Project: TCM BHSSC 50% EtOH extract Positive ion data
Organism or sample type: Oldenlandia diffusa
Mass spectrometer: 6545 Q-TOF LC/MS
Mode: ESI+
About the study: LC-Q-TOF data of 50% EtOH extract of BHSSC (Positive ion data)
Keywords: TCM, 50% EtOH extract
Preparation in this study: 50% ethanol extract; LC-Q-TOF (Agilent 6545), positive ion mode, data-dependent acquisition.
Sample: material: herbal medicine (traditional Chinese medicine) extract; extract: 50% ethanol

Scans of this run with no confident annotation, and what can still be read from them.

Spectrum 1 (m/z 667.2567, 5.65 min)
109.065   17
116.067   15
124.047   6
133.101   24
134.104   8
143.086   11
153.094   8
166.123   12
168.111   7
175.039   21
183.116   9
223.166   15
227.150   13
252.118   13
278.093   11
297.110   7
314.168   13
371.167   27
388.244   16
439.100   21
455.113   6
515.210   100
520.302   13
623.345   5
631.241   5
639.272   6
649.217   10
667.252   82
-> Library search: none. Formula: undetermined. Fragments with one fitting formula: 166.123 C10H16NO+, 143.086 C11H11+, 133.101 C10H13+.

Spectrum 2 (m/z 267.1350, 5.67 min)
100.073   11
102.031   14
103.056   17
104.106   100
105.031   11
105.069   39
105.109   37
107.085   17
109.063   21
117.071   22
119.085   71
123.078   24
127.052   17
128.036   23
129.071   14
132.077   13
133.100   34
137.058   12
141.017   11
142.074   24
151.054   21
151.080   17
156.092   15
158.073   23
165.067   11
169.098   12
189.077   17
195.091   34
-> Tentatively Musk tibetene, Cc1c(C)c([N+](=O)[O-])c(C(C)(C)C)c([N+](=O)[O-])c1C (C13H18N2O4, [M+H]+). Estimated probability 0.69.
Possible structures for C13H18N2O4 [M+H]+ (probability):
  Musk tibetene, Cc1c(C)c([N+](=O)[O-])c(C(C)(C)C)c([N+](=O)[O-])c1C (69%)
  none of these (31%)
Assigned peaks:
  104.106 = C5H14NO+ (loss of C8H5NO3)
  105.069 = C8H9+ (loss of C5H10N2O4)
  107.085 = C8H11+ (loss of C5H8N2O4)
  109.063 = C7H9O+ (loss of C6H10N2O3)
  117.071 = C9H9+ (loss of C4H10N2O4)
  119.085 = C9H11+ (loss of C4H8N2O4)
  127.052 = C10H7+ (loss of C3H12N2O4)
  133.100 = C10H13+ (loss of C3H6N2O4)
  137.058 = C8H9O2+ (loss of C5H10N2O2)
  141.017 = C6H5O4+ (loss of C7H14N2)
  151.054 = C12H7+ (loss of CH12N2O4)
  195.091 = C13H11N2+ (loss of H8O4)

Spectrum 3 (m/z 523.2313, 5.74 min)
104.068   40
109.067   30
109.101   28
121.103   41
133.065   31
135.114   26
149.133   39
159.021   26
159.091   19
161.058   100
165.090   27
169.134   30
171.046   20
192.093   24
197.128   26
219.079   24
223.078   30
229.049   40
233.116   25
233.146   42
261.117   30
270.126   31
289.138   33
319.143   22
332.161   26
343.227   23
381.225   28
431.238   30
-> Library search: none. Formula: undetermined. Fragments with one fitting formula: 169.134 C9H17N2O+, 149.133 C11H17+, 109.101 C8H13+.
